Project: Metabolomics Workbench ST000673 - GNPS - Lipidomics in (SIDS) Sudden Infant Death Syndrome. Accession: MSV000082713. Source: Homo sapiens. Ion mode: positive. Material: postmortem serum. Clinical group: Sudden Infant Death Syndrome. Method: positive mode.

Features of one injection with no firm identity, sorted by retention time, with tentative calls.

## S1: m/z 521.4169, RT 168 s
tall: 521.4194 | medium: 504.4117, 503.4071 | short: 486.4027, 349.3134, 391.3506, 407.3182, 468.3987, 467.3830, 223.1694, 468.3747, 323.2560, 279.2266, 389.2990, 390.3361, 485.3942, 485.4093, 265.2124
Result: Ion formula probably C32H57O5+. A better scan would help confirm this.

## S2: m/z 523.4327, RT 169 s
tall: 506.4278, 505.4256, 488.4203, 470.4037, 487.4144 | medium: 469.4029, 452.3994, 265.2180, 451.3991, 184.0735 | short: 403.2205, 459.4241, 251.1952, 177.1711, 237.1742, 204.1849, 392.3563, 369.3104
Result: Ion formula probably C32H59O5+. A better scan would help confirm this.
Annotated peaks: 184.0735 = C9H12O4+• | 452.3994 = C32H52O+• | 469.4029 = C32H53O2+ | 487.4144 = C32H55O3+ | 488.4203 = C32H56O3+• | 505.4256 = C32H57O4+

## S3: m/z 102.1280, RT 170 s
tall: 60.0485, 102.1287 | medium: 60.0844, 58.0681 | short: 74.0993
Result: Ion formula probably C6H16N+.

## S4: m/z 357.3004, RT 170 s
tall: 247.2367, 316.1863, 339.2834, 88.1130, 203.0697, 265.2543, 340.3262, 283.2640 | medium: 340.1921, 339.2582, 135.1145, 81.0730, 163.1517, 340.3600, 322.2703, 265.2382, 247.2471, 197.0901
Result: Ion formula probably C21H41O4+.

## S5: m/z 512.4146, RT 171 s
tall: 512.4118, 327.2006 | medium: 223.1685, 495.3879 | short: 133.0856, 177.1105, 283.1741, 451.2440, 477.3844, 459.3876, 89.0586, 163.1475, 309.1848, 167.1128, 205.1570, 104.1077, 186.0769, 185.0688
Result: Precursor loses NH3 to 495.3879. Fragments with one fitting formula: 163.1475 C12H19+.

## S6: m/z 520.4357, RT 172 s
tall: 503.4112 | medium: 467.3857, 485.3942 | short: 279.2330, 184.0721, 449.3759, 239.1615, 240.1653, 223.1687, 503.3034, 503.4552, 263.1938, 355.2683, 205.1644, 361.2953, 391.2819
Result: Precursor loses NH3 to 503.4112. Tentative formulas, best first: C32H58NO4+ 0.81. The first would be C32H54O4 as [M+NH4]+. If C32H58NO4+: fragment formulas: 503.4112 C32H55O4+, 449.3759 C32H49O+, 279.2330 C18H31O2+.

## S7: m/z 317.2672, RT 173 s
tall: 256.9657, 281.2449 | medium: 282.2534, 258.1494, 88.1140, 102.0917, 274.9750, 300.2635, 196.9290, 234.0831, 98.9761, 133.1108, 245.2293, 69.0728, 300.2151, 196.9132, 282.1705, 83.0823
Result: Ion formula probably C18H37O4+. A better scan would help confirm this.

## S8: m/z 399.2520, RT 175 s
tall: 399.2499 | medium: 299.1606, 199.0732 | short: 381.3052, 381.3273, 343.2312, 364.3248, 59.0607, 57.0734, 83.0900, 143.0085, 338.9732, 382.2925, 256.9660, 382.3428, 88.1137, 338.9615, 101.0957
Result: Tentatively Tri(butoxyethyl)phosphate, CCCCOCCOP(=O)(OCCOCCCC)OCCOCCCC or a related isomer (C18H39O7P, [M+H]+). A better scan would help confirm this.
Annotated peaks: 101.0957 = C6H13O+ | 199.0732 = C6H16O5P+ | 299.1606 = C12H28O6P+ | 399.2499 = C18H40O7P+ precursor
Possible structures for C18H39O7P [M+H]+ (probability): Tri(butoxyethyl)phosphate, CCCCOCCOP(=O)(OCCOCCCC)OCCOCCCC 0.39 | tris[1-(2-methylpropoxy)ethyl] phosphate, CC(C)COC(C)OP(=O)(OC(C)OCC(C)C)OC(C)OCC(C)C 0.04 | none of these 0.57

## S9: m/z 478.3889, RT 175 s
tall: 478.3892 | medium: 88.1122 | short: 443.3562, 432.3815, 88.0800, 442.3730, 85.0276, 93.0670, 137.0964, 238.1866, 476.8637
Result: Composition C29H52NO4+; not identified further. A better scan would help confirm this.
Annotated peaks: 85.0276 = C4H5O2+ | 88.1122 = C5H14N+ | 137.0964 = C9H13O+ | 478.3892 = C29H52NO4+ precursor

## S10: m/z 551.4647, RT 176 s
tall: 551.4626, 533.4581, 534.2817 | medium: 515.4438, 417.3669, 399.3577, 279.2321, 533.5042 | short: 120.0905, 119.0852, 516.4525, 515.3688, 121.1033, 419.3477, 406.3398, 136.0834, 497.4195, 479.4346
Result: Precursor loses 2 H2O to 515.4438. Fragments with one fitting formula: 119.0852 C9H11+.

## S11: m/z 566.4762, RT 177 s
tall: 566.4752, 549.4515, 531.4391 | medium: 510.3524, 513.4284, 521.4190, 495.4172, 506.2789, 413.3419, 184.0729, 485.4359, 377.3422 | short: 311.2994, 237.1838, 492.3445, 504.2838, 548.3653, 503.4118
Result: Ion formula probably C34H64NO5+.
Annotated peaks: 184.0729 = C9H12O4+• | 377.3422 = C25H45O2+ | 485.4359 = C33H57O2+ | 503.4118 = C32H55O4+ | 513.4284 = C34H57O3+ | 521.4190 = C32H57O5+ | 531.4391 = C34H59O4+ | 549.4515 = C34H61O5+ | 566.4752 = C34H64NO5+ precursor

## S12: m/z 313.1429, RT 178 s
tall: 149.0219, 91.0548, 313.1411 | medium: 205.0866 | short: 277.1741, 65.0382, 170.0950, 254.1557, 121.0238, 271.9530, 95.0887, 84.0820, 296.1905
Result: Fragments with one fitting formula: 91.0548 C7H7+, 65.0382 C5H5+. Often a marker: 91.0548 (benzyl or tropylium); isomers are possible.

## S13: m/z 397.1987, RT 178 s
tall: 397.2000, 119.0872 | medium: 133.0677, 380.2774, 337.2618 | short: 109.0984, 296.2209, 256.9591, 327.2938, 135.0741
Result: Ion formula probably C24H29O5+. A better scan would help confirm this.

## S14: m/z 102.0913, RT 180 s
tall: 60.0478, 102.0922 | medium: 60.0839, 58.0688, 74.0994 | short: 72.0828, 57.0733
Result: Ion formula probably C5H12NO+.

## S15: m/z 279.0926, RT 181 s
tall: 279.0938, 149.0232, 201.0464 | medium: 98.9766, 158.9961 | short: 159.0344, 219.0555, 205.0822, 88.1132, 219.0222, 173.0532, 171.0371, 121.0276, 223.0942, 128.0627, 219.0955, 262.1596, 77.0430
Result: Composition C18H16OP+; not identified further.

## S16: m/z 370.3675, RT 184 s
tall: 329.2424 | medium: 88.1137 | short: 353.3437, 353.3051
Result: Composition C23H48NO2+; not identified further. A better scan would help confirm this. Some main peaks are unassigned, so the spectrum may be mixed.

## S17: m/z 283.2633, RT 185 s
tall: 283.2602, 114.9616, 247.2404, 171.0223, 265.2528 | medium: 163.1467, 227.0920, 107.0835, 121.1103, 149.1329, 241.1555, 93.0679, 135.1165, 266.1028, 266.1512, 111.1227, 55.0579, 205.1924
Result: Precursor loses H2O to 265.2528.

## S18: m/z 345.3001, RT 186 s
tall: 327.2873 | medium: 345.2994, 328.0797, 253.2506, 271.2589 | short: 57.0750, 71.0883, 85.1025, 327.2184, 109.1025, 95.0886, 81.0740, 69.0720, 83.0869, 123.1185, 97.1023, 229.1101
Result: Ion formula probably C20H41O4+. A better scan would help confirm this.

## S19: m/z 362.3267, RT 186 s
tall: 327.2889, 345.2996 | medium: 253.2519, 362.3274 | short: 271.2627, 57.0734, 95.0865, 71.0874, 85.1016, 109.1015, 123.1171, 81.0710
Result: Likely the lipid MG 17:0 (C20H40O4, [M+NH4]+).
Annotated peaks: 95.0865 = C7H11+ | 253.2519 = C17H33O+ | 271.2627 = C17H35O2+ | 327.2889 = C20H39O3+ | 345.2996 = C20H41O4+ | 362.3274 = C20H44NO4+ precursor

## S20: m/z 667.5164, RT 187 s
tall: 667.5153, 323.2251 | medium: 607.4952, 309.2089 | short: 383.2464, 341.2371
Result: Precursor loses C2H4O2 to 607.4952. Tentative formulas, best first: C38H72N2O5P+ 0.17.

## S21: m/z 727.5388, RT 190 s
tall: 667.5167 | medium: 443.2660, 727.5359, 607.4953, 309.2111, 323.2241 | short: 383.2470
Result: Tentative formulas, best first: C40H76N2O7P+ 0.13.

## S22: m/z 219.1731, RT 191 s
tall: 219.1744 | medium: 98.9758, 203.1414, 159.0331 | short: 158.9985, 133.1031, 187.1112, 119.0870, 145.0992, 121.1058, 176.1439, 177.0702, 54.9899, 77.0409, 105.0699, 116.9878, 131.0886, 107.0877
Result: Composition C15H23O+; not identified further. A better scan would help confirm this.

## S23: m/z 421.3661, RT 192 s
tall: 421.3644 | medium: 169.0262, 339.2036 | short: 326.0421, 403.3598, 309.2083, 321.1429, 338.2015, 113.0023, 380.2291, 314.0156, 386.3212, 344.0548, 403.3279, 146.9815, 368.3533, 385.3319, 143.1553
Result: Fragments with one fitting formula: 143.1553 C8H19N2+.

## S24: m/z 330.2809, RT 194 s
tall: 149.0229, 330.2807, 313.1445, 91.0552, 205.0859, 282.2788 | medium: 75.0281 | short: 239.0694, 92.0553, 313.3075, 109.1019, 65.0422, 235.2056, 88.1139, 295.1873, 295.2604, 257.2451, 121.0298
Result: Precursor loses CH4S to 282.2788. Fragments with one fitting formula: 91.0552 C7H7+. Often a marker: 91.0552 (benzyl or tropylium); isomers are possible.

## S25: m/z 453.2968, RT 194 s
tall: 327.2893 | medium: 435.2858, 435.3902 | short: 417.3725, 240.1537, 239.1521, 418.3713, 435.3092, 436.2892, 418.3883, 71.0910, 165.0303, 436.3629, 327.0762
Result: C22H46O7P+; most likely C22H45O7P as [M+H]+. No structure assigned. Class: Glycerophospholipids. A better scan would help confirm this.
Annotated peaks: 327.2893 = C20H39O3+ | 435.2858 = C22H44O6P+
